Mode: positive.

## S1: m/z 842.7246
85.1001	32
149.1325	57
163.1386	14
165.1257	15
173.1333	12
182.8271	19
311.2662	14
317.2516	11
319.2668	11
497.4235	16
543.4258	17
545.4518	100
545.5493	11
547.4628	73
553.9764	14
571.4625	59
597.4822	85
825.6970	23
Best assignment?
Likely formula C53H92O6 ([M+NH4]+, ion C53H96NO6+). Retention 9.4 min.

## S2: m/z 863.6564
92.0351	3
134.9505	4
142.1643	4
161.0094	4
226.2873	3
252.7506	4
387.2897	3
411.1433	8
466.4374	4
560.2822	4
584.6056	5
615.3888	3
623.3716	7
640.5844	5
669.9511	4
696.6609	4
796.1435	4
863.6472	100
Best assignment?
Best ion formula, uncertain: C53H92KO6+. Another ion of the same compound would help confirm this. Retention 9.4 min.

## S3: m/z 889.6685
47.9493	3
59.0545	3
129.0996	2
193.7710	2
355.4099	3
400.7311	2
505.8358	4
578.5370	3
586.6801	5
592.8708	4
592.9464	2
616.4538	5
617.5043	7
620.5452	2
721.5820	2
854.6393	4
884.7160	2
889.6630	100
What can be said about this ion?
Ion formula C55H94KO6+; adduct and structure open. Another ion of the same compound would help confirm this. Retention 9.5 min.

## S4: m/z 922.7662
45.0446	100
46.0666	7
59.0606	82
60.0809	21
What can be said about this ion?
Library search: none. Formula: undetermined. Low-mass fragments fit 60.0809 C3H10N+, 59.0606 C2H7N2+. Retention 9.5 min.

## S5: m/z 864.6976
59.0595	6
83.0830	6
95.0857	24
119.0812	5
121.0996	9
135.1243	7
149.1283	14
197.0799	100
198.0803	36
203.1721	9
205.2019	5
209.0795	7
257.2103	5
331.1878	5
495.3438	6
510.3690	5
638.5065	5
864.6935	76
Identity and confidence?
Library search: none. Formula: undetermined. Low-mass fragments fit 149.1283 C6H17N2O2+, 119.0812 C4H11N2O2+, 59.0595 C2H7N2+. Retention 9.6 min.

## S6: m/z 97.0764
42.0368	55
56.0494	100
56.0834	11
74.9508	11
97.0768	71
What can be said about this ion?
Ion formula C5H9N2+; adduct and structure open. This scan alone may not settle the call. Confidence 0.98. Retention 9.6 min.
Annotated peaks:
- 56.0494 = C3H6N+ loss of C2H3N

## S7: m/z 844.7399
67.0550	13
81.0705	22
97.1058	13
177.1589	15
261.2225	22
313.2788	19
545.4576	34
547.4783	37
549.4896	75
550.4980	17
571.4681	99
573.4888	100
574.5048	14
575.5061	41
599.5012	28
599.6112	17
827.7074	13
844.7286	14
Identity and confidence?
Ion formula C53H98NO6+; adduct and structure open. Retention 9.9 min.

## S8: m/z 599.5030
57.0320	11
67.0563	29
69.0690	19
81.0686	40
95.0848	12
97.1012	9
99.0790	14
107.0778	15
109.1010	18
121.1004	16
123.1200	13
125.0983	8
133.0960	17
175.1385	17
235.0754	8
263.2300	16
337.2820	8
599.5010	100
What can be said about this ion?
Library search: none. Formula: undetermined. Low-mass fragments fit 133.0960 C5H13N2O2+, 121.1004 C9H13+, 109.1010 C8H13+, 97.1012 C7H13+, 95.0848 C7H11+, 69.0690 C5H9+. Retention 9.9 min.

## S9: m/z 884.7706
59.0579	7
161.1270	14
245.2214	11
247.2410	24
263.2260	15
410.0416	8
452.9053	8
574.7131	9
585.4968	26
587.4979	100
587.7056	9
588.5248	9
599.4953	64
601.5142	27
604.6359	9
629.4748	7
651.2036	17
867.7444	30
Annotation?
Ion formula C56H102NO6+; adduct and structure open. Retention 10.1 min.

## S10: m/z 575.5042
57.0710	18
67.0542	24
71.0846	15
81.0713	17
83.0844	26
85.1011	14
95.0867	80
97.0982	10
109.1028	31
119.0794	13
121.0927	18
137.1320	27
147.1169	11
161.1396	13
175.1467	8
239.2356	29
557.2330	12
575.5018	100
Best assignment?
Best ion formula, uncertain: C37H67O4+. Retention 10.3 min.

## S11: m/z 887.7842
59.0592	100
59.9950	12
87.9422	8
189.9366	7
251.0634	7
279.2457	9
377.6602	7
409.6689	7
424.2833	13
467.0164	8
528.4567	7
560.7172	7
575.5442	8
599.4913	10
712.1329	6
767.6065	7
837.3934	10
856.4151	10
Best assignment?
Best ion formula, uncertain: C55H103N2O6+. Another ion of the same compound would help confirm this. Confidence 0.52. Retention 10.3 min.
Annotated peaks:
- 59.0592 = C2H7N2+
- 424.2833 = C27H38NO3+

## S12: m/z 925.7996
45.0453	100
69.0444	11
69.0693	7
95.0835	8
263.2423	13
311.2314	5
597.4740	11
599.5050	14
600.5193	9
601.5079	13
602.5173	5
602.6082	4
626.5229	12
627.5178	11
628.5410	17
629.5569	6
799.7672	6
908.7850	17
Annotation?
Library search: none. Formula: undetermined. Low-mass fragments fit 69.0693 C5H9+, 69.0444 C3H5N2+. Retention 10.4 min.

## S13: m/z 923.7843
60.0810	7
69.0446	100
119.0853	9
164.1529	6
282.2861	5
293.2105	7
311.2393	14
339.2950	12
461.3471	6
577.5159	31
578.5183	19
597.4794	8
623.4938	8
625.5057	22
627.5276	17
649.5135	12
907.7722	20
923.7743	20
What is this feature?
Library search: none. Formula: undetermined. Low-mass fragments fit 119.0853 C9H11+, 69.0446 C3H5N2+, 60.0810 C3H10N+. Retention 10.4 min.

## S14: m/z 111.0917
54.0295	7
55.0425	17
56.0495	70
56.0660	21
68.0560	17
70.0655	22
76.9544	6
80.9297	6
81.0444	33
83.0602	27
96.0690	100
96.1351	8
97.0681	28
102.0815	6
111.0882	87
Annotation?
The ion at 56.0495 would be the monomer if this is a proton-bound dimer. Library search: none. Formula: undetermined. Neutral losses: C2H4 to 83.0602. Low-mass fragments fit 83.0602 C4H7N2+, 81.0444 C4H5N2+, 56.0495 C3H6N+. Retention 10.4 min.

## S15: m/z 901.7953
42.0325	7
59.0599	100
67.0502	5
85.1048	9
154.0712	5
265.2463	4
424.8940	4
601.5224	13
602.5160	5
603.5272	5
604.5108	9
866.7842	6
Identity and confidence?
Best ion formula, uncertain: C56H105N2O6+. Another ion of the same compound would help confirm this. Confidence 0.73. Retention 10.5 min.
Annotated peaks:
- 59.0599 = C2H7N2+
- 154.0712 = C4H12NO5+
- 603.5272 = C34H71N2O6+

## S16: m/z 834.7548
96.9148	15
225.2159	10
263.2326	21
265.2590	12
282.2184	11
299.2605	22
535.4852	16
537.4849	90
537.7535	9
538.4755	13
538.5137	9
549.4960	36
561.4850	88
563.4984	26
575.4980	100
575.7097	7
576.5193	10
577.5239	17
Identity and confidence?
Ion formula C52H100NO6+; adduct and structure open. Retention 10.5 min.

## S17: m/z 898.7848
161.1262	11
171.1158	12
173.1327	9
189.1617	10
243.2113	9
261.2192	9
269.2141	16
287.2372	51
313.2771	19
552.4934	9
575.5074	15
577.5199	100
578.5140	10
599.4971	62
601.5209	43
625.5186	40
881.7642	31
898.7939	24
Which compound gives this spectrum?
Best ion formula, uncertain: C57H104NO6+. Retention 10.5 min.

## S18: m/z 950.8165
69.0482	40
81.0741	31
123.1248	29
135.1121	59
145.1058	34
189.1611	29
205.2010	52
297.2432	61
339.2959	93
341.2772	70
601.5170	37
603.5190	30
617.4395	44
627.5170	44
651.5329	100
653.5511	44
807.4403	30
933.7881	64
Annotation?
Ion formula C61H108NO6+; adduct and structure open. Much of the strong signal is not assigned to this ion. Retention 10.5 min.

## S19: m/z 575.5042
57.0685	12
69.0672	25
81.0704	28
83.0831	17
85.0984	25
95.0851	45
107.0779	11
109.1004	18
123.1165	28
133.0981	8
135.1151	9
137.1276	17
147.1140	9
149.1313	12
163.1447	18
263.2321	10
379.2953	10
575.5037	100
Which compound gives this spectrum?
Ion formula C37H67O4+; adduct and structure open. Retention 10.7 min.

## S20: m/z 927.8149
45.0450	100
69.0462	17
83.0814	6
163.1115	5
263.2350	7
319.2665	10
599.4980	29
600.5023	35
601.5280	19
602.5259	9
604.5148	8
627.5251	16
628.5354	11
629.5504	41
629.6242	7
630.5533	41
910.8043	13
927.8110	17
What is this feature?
Best ion formula, uncertain: C58H107N2O6+. Another ion of the same compound would help confirm this. Confidence 0.57. Retention 10.7 min.
Annotated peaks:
- 163.1115 = C11H15O+
- 263.2350 = C18H31O+
- 599.4980 = C34H67N2O6+
- 601.5280 = C38H69N2O3+
- 910.8043 = C58H106N2O5+•
- 927.8110 = precursor

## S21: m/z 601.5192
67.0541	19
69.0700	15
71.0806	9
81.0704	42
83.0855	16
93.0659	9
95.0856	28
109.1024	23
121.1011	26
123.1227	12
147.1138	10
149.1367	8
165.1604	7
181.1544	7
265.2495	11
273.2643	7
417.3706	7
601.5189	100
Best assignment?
Best ion formula, uncertain: C39H69O4+. Confidence 0.65. Retention 10.7 min.
Annotated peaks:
- 67.0541 = C5H7+
- 69.0700 = C5H9+
- 81.0704 = C6H9+
- 83.0855 = C6H11+
- 95.0856 = C7H11+
- 121.1011 = C9H13+
- 417.3706 = C28H49O2+ loss of C11H20O2
- 601.5189 = precursor

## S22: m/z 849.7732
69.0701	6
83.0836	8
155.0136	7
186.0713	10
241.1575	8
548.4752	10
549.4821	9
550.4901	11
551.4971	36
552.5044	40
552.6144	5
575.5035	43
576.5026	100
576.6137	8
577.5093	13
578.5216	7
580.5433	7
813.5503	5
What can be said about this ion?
Best ion formula, uncertain: C53H102NO6+. The selected precursor is its M+1 isotope peak. Retention 10.8 min.

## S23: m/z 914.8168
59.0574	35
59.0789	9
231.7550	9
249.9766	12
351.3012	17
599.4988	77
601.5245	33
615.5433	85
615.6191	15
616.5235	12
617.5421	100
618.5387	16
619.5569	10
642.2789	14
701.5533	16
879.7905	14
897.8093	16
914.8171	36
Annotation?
Ion formula C58H108NO6+; adduct and structure open. Retention 10.9 min.

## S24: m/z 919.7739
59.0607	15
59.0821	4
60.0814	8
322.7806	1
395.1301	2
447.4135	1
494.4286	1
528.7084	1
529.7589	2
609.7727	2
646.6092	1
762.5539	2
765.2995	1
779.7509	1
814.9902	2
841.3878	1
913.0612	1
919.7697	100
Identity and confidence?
Ion formula C58H104NaO6+; adduct and structure open. Another ion of the same compound would help confirm this. Retention 10.9 min.

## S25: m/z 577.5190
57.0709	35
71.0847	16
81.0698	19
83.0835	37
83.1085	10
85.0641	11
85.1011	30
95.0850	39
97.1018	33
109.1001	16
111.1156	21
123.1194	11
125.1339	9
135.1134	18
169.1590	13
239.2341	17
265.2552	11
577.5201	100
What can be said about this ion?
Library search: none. Formula: undetermined. Low-mass fragments fit 109.1001 C8H13+, 95.0850 C7H11+, 85.1011 C6H13+, 85.0641 C5H9O+, 81.0698 C6H9+, 71.0847 C5H11+. Retention 11.0 min.

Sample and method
Organism or sample type: Mus musculus
Study design: Stool and cecal contents from mice were compared across groups: germ free controls, mice humanized with microbiota from an alcoholic cirrhosis donor, and those also treated with Lactobacillus rhamnosus GG. The study asks how alcohol-associated microbiota and LGG affect gut metabolism.
Run details: method: Q-TOF positive mode, MS/MS, CSH column
Study: Metabolomics Workbench ST000321 - GNPS - Effects of LGG on current drinkers gut metabolism
